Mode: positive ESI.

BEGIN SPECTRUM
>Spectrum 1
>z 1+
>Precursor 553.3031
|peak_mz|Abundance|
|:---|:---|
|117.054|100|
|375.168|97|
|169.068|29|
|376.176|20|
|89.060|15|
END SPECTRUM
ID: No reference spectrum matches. Formula: undetermined. Fragments with one fitting formula: 117.054 C5H9O3+, 89.060 C4H9O2+. Eluted at 1258 s.

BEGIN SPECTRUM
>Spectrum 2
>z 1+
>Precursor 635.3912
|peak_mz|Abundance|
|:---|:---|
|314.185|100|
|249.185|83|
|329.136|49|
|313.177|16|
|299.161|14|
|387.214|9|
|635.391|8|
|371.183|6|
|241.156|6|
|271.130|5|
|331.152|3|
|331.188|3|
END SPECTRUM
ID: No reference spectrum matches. Candidate ion formulas, none certain: C32H60O10P+ (score 0.46, explains 90%); C37H56NaO7+ (score 0.14, explains 90%). Eluted at 1299 s.

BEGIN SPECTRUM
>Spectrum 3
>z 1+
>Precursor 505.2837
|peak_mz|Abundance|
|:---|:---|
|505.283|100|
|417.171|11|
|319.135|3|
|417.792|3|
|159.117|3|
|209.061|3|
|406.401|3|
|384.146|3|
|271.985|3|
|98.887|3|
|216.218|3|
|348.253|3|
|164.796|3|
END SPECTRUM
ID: Best ion formula, uncertain: C30H43NaO3P+. This ion alone may not settle the call. Eluted at 1327 s.

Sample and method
Source given for the study: environmental samples
MS platform: Q Exactive
Study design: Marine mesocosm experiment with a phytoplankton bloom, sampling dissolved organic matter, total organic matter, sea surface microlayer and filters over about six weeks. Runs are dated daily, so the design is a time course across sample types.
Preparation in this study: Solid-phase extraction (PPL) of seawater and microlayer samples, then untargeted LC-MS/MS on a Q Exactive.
Extract: solid-phase extraction (PPL)
Setting: seaspray mesocosm
Material: total organic matter
Study: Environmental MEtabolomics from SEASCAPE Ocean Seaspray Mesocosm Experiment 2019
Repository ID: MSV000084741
